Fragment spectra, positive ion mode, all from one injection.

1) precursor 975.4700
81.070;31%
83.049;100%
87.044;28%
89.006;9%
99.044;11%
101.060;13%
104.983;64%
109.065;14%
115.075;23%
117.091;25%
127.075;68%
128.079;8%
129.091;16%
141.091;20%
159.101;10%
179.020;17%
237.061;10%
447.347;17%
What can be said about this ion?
Small ions: 141.091 C8H13O2+, 129.091 C7H13O2+, 127.075 C7H11O2+, 117.091 C6H13O2+, 115.075 C6H11O2+, 109.065 C7H9O+, 101.060 C5H9O2+, 87.044 C4H7O2+, 83.049 C5H7O+, 81.070 C6H9+. No confident formula. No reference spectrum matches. Retention 10.1 min.

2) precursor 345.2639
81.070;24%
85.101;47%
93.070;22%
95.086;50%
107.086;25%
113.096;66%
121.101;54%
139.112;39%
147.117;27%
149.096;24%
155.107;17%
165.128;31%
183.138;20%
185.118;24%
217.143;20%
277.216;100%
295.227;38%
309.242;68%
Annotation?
Small ions: 155.107 C9H15O2+, 139.112 C9H15O+, 121.101 C9H13+, 113.096 C7H13O+, 107.086 C8H11+, 95.086 C7H11+, 93.070 C7H9+, 85.101 C6H13+, 81.070 C6H9+. No confident formula. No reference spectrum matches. Retention 10.1 min.

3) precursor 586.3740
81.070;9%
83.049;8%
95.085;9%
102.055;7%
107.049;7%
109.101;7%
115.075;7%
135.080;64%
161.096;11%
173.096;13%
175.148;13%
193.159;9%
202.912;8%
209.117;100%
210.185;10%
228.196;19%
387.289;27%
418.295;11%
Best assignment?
Small ions: 135.080 C9H11O+, 109.101 C8H13+, 102.055 C4H8NO2+, 95.085 C7H11+, 83.049 C5H7O+, 81.070 C6H9+. No confident formula. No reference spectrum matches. Retention 10.2 min.

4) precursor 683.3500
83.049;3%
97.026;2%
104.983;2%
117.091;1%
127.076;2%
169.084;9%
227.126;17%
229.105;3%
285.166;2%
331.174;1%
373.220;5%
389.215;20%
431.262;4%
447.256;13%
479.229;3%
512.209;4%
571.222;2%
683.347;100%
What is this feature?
Small ions: 127.076 C7H11O2+, 117.091 C6H13O2+, 83.049 C5H7O+. No confident formula. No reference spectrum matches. Retention 10.3 min.

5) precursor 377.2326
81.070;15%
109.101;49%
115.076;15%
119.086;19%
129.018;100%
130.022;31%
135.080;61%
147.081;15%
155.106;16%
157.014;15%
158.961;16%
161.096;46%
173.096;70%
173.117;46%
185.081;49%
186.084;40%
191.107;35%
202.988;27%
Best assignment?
Small ions: 157.014 C6H5O5+, 135.080 C9H11O+, 119.086 C9H11+, 115.076 C6H11O2+, 109.101 C8H13+, 81.070 C6H9+. No confident formula. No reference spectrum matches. Retention 10.4 min.

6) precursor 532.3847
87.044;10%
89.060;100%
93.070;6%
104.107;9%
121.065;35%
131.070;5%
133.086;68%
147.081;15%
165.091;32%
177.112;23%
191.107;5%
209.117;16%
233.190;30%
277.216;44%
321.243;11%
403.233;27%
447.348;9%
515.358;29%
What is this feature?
Small ions: 133.086 C6H13O3+, 121.065 C8H9O+, 104.107 C5H14NO+, 93.070 C7H9+, 89.060 C4H9O2+, 87.044 C4H7O2+. No confident formula. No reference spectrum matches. Retention 10.4 min.

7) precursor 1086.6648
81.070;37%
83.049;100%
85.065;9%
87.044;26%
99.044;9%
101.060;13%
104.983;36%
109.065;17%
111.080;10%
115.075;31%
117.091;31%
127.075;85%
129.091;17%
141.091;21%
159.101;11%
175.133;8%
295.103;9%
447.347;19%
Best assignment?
Small ions: 141.091 C8H13O2+, 127.075 C7H11O2+, 117.091 C6H13O2+, 109.065 C7H9O+, 101.060 C5H9O2+, 87.044 C4H7O2+, 85.065 C5H9O+, 83.049 C5H7O+, 81.070 C6H9+. No confident formula. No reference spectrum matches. Retention 10.4 min.

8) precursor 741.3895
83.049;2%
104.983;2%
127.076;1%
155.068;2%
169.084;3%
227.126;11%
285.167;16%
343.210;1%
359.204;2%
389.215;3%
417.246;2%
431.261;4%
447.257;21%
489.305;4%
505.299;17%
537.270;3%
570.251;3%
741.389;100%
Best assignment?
Small ions: 127.076 C7H11O2+, 83.049 C5H7O+. No confident formula. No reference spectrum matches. Retention 10.4 min.

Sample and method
Source given for the study: environmental samples
MS platform: Q Exactive
Preparation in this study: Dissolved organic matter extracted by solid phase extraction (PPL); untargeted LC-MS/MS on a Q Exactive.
Sample metadata: extract: solid phase extraction PPL; material: coral reef dissolved organic matter (PPL extract); setting: coral reef incubation experiment
Data set: Coral reef DOM - REACTOME Hawaii 2017
Accession: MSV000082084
